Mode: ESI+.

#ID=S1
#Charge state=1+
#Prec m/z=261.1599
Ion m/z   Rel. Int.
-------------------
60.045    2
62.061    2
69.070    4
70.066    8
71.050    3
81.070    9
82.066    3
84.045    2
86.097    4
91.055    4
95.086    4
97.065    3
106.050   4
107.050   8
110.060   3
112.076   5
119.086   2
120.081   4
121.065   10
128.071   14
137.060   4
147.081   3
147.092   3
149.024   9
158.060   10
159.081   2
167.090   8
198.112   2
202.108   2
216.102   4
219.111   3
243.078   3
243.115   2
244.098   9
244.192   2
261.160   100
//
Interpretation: Ion formula probably C15H21N2O2+. (p = 0.83). Retention time: 8.2 min.
Assigned peaks: 261.160 C15H21N2O2+ (precursor) | 216.102 C13H14NO2+ | 159.081 C11H11O+ | 158.060 C10H8NO+ | 147.092 C9H11N2+ | 147.081 C10H11O+ | 137.060 C8H9O2+ | 128.071 C6H10NO2+ | 121.065 C8H9O+ | 120.081 C8H10N+ | 119.086 C9H11+ | 112.076 C6H10NO+ | 110.060 C6H8NO+ | 107.050 C7H7O+ | 97.065 C6H9O+ | 95.086 C7H11+ | 91.055 C7H7+ | 86.097 C5H12N+ | 84.045 C4H6NO+ | 82.066 C5H8N+ | 81.070 C6H9+ | 71.050 C4H7O+ | 70.066 C4H8N+ | 69.070 C5H9+ | 62.061 C2H8NO+ | 60.045 C2H6NO+

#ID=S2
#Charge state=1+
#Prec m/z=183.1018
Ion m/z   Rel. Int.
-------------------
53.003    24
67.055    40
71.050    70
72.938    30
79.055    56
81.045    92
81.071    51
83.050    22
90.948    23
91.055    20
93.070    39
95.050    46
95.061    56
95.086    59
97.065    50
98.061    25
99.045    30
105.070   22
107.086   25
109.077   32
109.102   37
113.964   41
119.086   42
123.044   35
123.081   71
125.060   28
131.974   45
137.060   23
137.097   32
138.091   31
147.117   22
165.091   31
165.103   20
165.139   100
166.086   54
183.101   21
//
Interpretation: Ion formula C10H15O3+; adduct and structure open. (p = 0.99). Retention time: 8.2 min.
Assigned peaks: 183.101 C10H15O3+ (precursor) | 165.091 C10H13O2+ | 137.097 C9H13O+ | 137.060 C8H9O2+ | 125.060 C7H9O2+ | 123.081 C8H11O+ | 123.044 C7H7O2+ | 119.086 C9H11+ | 109.102 C8H13+ | 107.086 C8H11+ | 105.070 C8H9+ | 99.045 C5H7O2+ | 97.065 C6H9O+ | 95.086 C7H11+ | 95.050 C6H7O+ | 93.070 C7H9+ | 91.055 C7H7+ | 81.071 C6H9+ | 79.055 C6H7+ | 71.050 C4H7O+ | 67.055 C5H7+ | 53.003 C3HO+

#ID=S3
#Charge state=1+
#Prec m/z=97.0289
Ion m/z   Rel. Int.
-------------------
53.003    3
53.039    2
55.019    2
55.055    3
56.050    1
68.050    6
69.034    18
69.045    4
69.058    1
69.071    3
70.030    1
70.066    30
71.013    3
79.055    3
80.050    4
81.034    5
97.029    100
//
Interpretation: Mass differences fit CO to 69.034. Small ions: 81.034 C5H5O+, 71.013 C3H3O2+, 69.034 C4H5O+. Retention time: 8.3 min.

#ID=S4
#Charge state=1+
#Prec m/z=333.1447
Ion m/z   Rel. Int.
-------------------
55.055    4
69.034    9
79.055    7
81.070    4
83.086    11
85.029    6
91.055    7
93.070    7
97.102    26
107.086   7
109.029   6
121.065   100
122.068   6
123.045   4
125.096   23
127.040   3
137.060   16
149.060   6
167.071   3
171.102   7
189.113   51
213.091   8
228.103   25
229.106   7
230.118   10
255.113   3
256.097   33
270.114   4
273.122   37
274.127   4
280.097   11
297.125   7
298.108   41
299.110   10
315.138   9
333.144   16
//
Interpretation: Ion formula probably C17H21N2O5+. This scan alone may not settle the call. (p = 0.77). Retention time: 8.3 min.
Assigned peaks: 333.144 C17H21N2O5+ (precursor) | 298.108 C17H16NO4+ | 297.125 C17H17N2O3+ | 280.097 C17H14NO3+ | 230.118 C14H16NO2+ | 228.103 C14H14NO2+ | 213.091 C14H13O2+ | 189.113 C9H17O4+ | 171.102 C9H15O3+ | 149.060 C9H9O2+ | 137.060 C8H9O2+ | 125.096 C8H13O+ | 121.065 C8H9O+ | 109.029 C6H5O2+ | 107.086 C8H11+ | 97.102 C7H13+ | 93.070 C7H9+ | 91.055 C7H7+ | 85.029 C4H5O2+ | 83.086 C6H11+ | 79.055 C6H7+ | 69.034 C4H5O+

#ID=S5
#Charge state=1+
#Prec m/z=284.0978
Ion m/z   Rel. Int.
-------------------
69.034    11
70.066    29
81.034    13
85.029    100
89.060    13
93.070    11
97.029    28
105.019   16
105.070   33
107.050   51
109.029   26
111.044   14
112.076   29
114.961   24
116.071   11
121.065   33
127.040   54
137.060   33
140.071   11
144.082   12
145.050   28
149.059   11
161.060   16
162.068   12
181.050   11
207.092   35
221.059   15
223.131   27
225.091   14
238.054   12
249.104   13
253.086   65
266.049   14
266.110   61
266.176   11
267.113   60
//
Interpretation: Ion formula C9H18NO9+; adduct and structure open. This scan alone may not settle the call. (p = 0.96). Retention time: 8.3 min.
Assigned peaks: 145.050 C6H9O4+ | 137.060 C8H9O2+ | 127.040 C6H7O3+ | 121.065 C8H9O+ | 111.044 C6H7O2+ | 109.029 C6H5O2+ | 107.050 C7H7O+ | 105.070 C8H9+ | 105.019 C3H5O4+ | 97.029 C5H5O2+ | 93.070 C7H9+ | 89.060 C4H9O2+ | 85.029 C4H5O2+ | 81.034 C5H5O+ | 69.034 C4H5O+

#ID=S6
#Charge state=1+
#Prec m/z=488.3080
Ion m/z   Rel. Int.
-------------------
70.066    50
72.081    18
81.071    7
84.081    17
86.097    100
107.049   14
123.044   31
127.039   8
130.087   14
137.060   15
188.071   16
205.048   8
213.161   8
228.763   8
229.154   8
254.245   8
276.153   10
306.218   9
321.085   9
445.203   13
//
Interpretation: Likely formula C22H41N5O7 ([M+H]+, ion C22H42N5O7+). Class: Polypeptides. This scan alone may not settle the call. (p = 0.89). Retention time: 8.4 min.
Assigned peaks: 213.161 C11H21N2O2+ | 188.071 C11H10NO2+ | 137.060 C8H9O2+ | 130.087 C6H12NO2+ | 127.039 C6H7O3+ | 123.044 C7H7O2+ | 107.049 C7H7O+ | 86.097 C5H12N+ | 84.081 C5H10N+ | 81.071 C6H9+ | 72.081 C4H10N+ | 70.066 C4H8N+

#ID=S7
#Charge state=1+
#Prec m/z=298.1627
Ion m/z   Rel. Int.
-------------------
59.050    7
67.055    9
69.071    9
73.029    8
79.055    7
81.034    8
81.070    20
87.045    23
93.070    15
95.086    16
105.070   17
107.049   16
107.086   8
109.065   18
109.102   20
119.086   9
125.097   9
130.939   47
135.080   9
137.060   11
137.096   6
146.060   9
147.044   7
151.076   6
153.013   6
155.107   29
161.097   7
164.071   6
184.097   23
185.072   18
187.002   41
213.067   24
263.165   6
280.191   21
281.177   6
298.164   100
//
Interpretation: Likely formula C13H25NO5 ([M+Na]+, ion C13H25NNaO5+). Another ion of the same compound would help confirm this. (p = 0.91). Retention time: 8.5 min.
Assigned peaks: 298.164 C13H25NNaO5+ (precursor) | 184.097 C9H14NO3+ | 161.097 C11H13O+ | 155.107 C9H15O2+ | 151.076 C9H11O2+ | 147.044 C9H7O2+ | 146.060 C9H8NO+ | 137.096 C9H13O+ | 137.060 C8H9O2+ | 135.080 C9H11O+ | 125.097 C8H13O+ | 119.086 C9H11+ | 109.102 C8H13+ | 109.065 C7H9O+ | 107.086 C8H11+ | 107.049 C7H7O+ | 105.070 C8H9+ | 95.086 C7H11+ | 93.070 C7H9+ | 87.045 C4H7O2+ | 81.070 C6H9+ | 81.034 C5H5O+ | 79.055 C6H7+ | 73.029 C3H5O2+ | 69.071 C5H9+ | 67.055 C5H7+ | 59.050 C3H7O+

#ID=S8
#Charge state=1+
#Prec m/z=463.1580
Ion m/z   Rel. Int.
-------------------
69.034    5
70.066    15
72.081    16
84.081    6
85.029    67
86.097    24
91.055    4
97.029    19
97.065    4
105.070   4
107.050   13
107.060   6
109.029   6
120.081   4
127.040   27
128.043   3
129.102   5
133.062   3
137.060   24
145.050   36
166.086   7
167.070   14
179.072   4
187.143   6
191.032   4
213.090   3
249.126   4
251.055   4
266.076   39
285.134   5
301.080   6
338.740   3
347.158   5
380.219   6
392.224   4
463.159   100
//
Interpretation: Small ions: 145.050 C6H9O4+, 127.040 C6H7O3+, 120.081 C8H10N+, 109.029 C6H5O2+, 107.060 C6H7N2+, 107.050 C7H7O+, 105.070 C8H9+, 97.065 C6H9O+, 97.029 C5H5O2+, 91.055 C7H7+, 86.097 C5H12N+, 85.029 C4H5O2+, 84.081 C5H10N+, 72.081 C4H10N+, 70.066 C4H8N+, 69.034 C4H5O+. Often a marker: 86.097 (leucine or isoleucine immonium), 70.066 (proline immonium); isomers are possible. Retention time: 8.5 min.

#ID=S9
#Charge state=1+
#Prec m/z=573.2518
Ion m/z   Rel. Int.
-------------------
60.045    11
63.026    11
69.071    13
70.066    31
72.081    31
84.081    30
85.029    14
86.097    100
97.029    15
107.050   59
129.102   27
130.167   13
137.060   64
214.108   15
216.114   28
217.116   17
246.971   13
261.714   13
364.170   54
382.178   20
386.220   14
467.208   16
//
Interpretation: Small ions: 129.102 C6H13N2O+, 107.050 C7H7O+, 97.029 C5H5O2+, 86.097 C5H12N+, 85.029 C4H5O2+, 84.081 C5H10N+, 72.081 C4H10N+, 70.066 C4H8N+, 69.071 C5H9+, 60.045 C2H6NO+. Often a marker: 86.097 (leucine or isoleucine immonium), 84.081 (lysine or pipecolate immonium), 70.066 (proline immonium); isomers are possible. Retention time: 8.5 min.

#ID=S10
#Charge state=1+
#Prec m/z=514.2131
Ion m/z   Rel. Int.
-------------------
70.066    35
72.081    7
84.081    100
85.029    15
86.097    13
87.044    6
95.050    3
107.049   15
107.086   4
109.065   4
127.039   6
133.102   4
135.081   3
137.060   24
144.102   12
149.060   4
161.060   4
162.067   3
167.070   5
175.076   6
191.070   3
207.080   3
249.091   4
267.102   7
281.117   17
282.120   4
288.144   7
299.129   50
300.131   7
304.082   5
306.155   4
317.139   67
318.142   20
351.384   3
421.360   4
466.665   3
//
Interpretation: Ion formula probably C20H36NO14+. (p = 0.58). Retention time: 8.6 min.
Assigned peaks: 317.139 C18H21O5+ | 306.155 C13H24NO7+ | 267.102 C17H15O3+ | 175.076 C11H11O2+ | 149.060 C9H9O2+ | 144.102 C7H14NO2+ | 137.060 C8H9O2+ | 133.102 C10H13+ | 127.039 C6H7O3+ | 107.049 C7H7O+ | 87.044 C4H7O2+ | 86.097 C5H12N+ | 85.029 C4H5O2+ | 84.081 C5H10N+ | 72.081 C4H10N+ | 70.066 C4H8N+

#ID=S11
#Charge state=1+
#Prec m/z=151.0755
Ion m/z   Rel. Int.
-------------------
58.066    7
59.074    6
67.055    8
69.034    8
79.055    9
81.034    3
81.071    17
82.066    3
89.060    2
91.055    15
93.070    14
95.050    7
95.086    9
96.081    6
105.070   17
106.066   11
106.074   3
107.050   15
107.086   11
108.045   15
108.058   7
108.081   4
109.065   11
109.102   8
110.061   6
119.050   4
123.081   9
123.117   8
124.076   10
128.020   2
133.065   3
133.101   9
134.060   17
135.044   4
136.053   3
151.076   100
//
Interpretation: Ion formula C9H11O2+; adduct and structure open. (p = 1.00). Retention time: 8.6 min.
Assigned peaks: 151.076 C9H11O2+ (precursor) | 136.053 C8H8O2+• | 135.044 C8H7O2+ | 133.065 C9H9O+ | 123.081 C8H11O+ | 119.050 C8H7O+ | 109.065 C7H9O+ | 108.058 C7H8O+• | 107.086 C8H11+ | 107.050 C7H7O+ | 105.070 C8H9+ | 95.086 C7H11+ | 95.050 C6H7O+ | 93.070 C7H9+ | 91.055 C7H7+ | 81.071 C6H9+ | 81.034 C5H5O+ | 79.055 C6H7+ | 69.034 C4H5O+ | 67.055 C5H7+

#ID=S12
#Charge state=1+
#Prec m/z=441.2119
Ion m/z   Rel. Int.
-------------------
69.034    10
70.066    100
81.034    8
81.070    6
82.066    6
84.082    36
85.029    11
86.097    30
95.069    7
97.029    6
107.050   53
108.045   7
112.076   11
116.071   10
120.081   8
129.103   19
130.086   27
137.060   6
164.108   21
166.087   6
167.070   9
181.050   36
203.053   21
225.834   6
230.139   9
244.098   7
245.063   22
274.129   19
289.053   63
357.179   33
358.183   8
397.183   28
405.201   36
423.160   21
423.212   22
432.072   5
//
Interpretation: Small ions: 164.108 C10H14NO+, 137.060 C8H9O2+, 130.086 C6H12NO2+, 129.103 C6H13N2O+, 120.081 C8H10N+, 116.071 C5H10NO2+, 112.076 C6H10NO+, 108.045 C6H6NO+, 107.050 C7H7O+, 97.029 C5H5O2+, 86.097 C5H12N+, 85.029 C4H5O2+, 84.082 C5H10N+, 82.066 C5H8N+, 81.070 C6H9+, 81.034 C5H5O+, 69.034 C4H5O+. Often a marker: 86.097 (leucine or isoleucine immonium), 84.082 (lysine or pipecolate immonium); isomers are possible. Retention time: 8.7 min.

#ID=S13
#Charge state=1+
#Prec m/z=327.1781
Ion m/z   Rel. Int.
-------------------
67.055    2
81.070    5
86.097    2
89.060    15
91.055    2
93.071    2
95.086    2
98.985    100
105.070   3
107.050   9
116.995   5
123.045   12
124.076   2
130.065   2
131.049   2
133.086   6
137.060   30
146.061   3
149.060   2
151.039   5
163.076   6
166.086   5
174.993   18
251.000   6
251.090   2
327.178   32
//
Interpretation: Small ions: 133.086 C6H13O3+, 123.045 C7H7O2+, 107.050 C7H7O+, 89.060 C4H9O2+, 81.070 C6H9+. Often a marker: 89.060 (polyethylene glycol unit); isomers are possible. Candidate ion formulas, none certain: C15H28NaO6+ 0.26. Retention time: 8.7 min.

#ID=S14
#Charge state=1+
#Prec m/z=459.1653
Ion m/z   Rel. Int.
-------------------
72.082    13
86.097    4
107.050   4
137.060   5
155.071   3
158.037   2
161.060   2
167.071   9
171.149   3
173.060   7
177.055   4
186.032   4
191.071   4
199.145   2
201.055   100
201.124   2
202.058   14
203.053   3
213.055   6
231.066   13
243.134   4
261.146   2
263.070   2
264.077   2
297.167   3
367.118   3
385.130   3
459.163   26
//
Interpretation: Ion formula probably C24H27O9+. (p = 0.60). Retention time: 8.8 min.
Assigned peaks: 459.163 C24H27O9+ (precursor) | 231.066 C13H11O4+ | 213.055 C13H9O3+ | 201.055 C12H9O3+ | 173.060 C11H9O2+ | 167.071 C9H11O3+ | 137.060 C8H9O2+

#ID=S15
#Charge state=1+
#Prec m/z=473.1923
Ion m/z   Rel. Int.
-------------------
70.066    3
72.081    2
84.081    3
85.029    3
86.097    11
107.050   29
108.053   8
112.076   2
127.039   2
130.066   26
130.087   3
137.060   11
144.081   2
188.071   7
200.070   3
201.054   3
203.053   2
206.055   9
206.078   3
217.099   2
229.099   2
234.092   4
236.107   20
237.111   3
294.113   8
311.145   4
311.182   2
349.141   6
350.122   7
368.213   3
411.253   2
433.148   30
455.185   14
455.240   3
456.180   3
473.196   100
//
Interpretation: Small ions: 130.087 C6H12NO2+, 130.066 C9H8N+, 127.039 C6H7O3+, 112.076 C6H10NO+, 107.050 C7H7O+, 86.097 C5H12N+, 85.029 C4H5O2+, 84.081 C5H10N+, 72.081 C4H10N+, 70.066 C4H8N+. Often a marker: 130.066 (indole methylene), 86.097 (leucine or isoleucine immonium); isomers are possible. Retention time: 8.9 min.

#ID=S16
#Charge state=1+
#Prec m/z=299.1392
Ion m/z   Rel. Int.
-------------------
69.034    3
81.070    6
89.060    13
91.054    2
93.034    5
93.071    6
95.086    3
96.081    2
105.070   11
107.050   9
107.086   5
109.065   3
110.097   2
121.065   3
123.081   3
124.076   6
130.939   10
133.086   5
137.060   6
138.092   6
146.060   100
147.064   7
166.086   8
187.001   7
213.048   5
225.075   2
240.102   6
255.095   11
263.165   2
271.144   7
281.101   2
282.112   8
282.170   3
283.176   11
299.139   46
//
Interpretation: Ion formula probably C17H19N2O3+. (p = 0.77). Retention time: 9.0 min.
Assigned peaks: 299.139 C17H19N2O3+ (precursor) | 240.102 C15H14NO2+ | 166.086 C9H12NO2+ | 146.060 C9H8NO+ | 138.092 C8H12NO+ | 137.060 C8H9O2+ | 124.076 C7H10NO+ | 107.086 C8H11+ | 107.050 C7H7O+ | 105.070 C8H9+ | 93.071 C7H9+ | 93.034 C6H5O+ | 81.070 C6H9+

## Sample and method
Source: Cyrtopodium glutiniferum
Instrument: Q Exactive Plus
Preparation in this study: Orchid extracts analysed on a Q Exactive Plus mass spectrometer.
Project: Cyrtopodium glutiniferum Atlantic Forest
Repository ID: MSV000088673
